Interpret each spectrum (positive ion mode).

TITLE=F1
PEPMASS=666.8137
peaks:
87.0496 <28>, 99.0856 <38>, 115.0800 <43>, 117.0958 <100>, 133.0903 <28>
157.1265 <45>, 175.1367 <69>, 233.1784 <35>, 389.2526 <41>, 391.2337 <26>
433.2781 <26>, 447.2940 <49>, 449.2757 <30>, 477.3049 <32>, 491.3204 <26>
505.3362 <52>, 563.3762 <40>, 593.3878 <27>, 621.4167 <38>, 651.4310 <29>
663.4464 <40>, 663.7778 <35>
Likely inorganic or metal-containing ion. This scan alone may not settle the call. Eluted at 10.1 min.

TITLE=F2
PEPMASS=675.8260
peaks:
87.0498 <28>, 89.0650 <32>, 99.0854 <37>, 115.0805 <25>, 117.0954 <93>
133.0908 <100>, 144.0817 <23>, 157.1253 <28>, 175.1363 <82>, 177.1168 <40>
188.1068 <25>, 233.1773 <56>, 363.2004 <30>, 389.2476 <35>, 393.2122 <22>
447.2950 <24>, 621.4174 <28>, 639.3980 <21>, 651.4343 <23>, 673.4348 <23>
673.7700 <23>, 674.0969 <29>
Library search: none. No confident formula. Fragments with one fitting formula: 144.0817 C10H10N+. Eluted at 9.2 min.

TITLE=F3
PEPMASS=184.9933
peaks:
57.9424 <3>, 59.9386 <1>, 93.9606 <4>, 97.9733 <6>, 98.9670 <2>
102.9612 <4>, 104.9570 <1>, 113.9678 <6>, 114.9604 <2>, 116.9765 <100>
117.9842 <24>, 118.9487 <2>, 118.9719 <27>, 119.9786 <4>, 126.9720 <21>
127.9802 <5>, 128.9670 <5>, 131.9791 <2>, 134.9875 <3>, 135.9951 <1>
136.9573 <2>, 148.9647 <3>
Likely inorganic or metal-containing ion. Eluted at 12.4 min.

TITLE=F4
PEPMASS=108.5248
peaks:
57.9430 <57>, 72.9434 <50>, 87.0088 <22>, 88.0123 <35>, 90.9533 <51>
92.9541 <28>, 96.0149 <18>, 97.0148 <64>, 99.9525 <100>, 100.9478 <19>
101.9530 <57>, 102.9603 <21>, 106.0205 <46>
Likely inorganic or metal-containing ion. Eluted at 12.4 min.

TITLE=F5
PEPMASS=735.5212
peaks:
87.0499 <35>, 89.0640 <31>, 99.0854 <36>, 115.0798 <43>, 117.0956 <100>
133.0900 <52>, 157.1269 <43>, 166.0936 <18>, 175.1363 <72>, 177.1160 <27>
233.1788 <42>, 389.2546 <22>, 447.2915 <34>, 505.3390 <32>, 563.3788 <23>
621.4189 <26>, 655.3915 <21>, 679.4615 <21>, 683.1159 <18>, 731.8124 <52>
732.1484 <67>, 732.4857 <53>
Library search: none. No confident formula. Losses from the precursor: C4H8 to 679.4615. Eluted at 9.7 min.

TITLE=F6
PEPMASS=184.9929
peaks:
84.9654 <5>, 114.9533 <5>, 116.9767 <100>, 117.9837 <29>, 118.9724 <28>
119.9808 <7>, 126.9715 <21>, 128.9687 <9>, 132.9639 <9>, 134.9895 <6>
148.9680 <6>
Likely inorganic or metal-containing ion. Eluted at 12.3 min.

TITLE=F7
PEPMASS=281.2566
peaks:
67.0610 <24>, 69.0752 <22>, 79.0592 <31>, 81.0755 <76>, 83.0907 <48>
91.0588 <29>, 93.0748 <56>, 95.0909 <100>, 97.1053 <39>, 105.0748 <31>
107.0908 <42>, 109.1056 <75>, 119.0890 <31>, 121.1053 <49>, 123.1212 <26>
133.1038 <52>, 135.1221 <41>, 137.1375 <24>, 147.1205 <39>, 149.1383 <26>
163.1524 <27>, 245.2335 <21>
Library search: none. No confident formula. Eluted at 6.8 min.

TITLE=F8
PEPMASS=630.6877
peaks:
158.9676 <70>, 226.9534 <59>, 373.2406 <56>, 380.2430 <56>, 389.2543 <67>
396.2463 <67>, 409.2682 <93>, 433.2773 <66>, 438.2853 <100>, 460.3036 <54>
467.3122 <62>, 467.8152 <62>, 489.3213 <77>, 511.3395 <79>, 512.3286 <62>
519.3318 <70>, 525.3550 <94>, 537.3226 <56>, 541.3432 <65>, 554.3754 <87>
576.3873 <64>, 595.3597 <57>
Likely inorganic or metal-containing ion. This scan alone may not settle the call. Eluted at 11.6 min.

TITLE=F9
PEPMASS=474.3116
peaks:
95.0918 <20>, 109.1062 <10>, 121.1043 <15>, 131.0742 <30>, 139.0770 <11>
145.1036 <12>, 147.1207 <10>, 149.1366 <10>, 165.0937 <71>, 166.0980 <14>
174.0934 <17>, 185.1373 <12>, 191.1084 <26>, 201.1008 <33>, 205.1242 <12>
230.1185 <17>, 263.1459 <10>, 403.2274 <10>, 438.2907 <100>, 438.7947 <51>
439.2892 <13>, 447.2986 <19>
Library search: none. No confident formula. Losses from the precursor: HCN to 447.2986, 2 H2O to 438.2907. Eluted at 7.2 min.

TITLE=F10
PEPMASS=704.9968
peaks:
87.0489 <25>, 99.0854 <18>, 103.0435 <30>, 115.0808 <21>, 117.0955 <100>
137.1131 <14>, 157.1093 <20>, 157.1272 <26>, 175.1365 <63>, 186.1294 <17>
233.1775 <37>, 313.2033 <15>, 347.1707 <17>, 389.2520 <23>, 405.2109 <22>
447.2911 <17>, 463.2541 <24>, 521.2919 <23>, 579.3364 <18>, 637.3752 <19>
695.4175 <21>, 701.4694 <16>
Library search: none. Formula candidates: C19H22BrF3KN4O14+ 0.50. Eluted at 8.2 min.

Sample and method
Source: Mus musculus
MS platform: impact
Study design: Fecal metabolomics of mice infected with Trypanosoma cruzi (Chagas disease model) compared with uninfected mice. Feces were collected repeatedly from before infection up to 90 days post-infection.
Health: healthy
Latitude and longitude as deposited: 32.84 N, 117.26 W
Time: day 7 post-infection
Material: feces
Infection phase: post
Extract: 50% methanol
Method: LC-MS C18 positive ESI, maXis Impact
Treatment: uninfected control
